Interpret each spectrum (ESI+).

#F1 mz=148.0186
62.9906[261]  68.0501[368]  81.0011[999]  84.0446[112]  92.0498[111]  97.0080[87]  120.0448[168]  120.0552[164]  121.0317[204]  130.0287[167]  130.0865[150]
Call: Likely metal adduct ion. Retention time: 2.1 min.

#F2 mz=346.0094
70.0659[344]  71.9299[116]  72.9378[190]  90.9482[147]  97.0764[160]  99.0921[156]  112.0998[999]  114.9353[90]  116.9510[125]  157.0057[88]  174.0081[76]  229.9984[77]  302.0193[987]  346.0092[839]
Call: Likely iron adduct ion: FeC10H14N2O8+. Retention time: 2.2 min.

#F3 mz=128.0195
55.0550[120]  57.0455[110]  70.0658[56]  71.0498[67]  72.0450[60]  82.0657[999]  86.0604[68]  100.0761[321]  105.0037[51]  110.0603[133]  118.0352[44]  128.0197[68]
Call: No confident formula. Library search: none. Retention time: 2.2 min.

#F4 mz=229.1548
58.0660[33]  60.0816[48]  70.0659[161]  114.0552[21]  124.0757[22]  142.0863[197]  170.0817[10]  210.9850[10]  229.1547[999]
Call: [M]+ of C11H21N2O3, probably Tmap, CC(C(=O)N1CCCC1C(=O)[O-])[N+](C)(C)C. Likely class: Carboxylic acids and derivatives. Retention time: 2.2 min.
Chance of each structure for C11H20N2O3 [M]+: Tmap, CC(C(=O)N1CCCC1C(=O)[O-])[N+](C)(C)C: 70%; not listed: 30%
Peak assignments: 229.1547: precursor; 170.0817: C8H12NO3+ (C3H9N lost); 142.0863: C7H12NO2+ (C4H9NO lost); 124.0757: C7H10NO+ (C4H11NO2 lost); 114.0552: C5H8NO2+ (C6H13NO lost); 70.0659: C4H8N+ pyrrolinium (proline/pyrrolidine immonium); 60.0816: C3H10N+ protonated trimethylamine; 58.0660: C3H8N+ (C8H13NO3 lost)

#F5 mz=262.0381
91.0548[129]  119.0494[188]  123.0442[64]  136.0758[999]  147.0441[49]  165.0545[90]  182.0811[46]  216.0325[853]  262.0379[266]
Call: [M+H]+ of C9H11NO6S, probably tyrosine O-sulfate, NC(Cc1ccc(OS(=O)(=O)O)cc1)C(=O)O. Likely class: Carboxylic acids and derivatives. Retention time: 2.2 min.
Chance of each structure for C9H11NO6S [M+H]+: tyrosine O-sulfate, NC(Cc1ccc(OS(=O)(=O)O)cc1)C(=O)O: 77%; not listed: 23%
Peak assignments: 262.0379: precursor; 216.0325: C8H10NO4S+ (CH2O2 lost); 182.0811: C9H12NO3+ (SO3 lost); 165.0545: C9H9O3+ (H3NO3S lost); 136.0758: C8H10NO+ tyrosine immonium; 123.0442: C7H7O2+ (C2H5NO4S lost); 119.0494: C8H7O+ (CH5NO5S lost); 91.0548: C7H7+ benzyl/tropylium

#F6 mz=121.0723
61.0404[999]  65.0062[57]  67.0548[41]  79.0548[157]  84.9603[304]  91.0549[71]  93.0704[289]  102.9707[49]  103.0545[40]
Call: Possibly a dimer of the ion at 61.0404. No confident formula. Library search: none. Retention time: 2.2 min.

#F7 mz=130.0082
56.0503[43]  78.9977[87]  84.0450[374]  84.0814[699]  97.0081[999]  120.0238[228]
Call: Likely aluminium adduct ion: AlC3H5NO3+. Retention time: 2.2 min.

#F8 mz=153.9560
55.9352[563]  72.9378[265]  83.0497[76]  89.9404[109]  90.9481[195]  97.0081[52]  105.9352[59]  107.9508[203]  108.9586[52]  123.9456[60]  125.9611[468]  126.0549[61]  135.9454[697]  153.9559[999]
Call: Likely iron adduct ion: FeC2H5NO2Na+. Retention time: 2.2 min.

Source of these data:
Sample origin: Homo sapiens
Study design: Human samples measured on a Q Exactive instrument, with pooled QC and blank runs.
Sample: method: Q Exactive
Study: data grenoble-08-06-2020-blabla
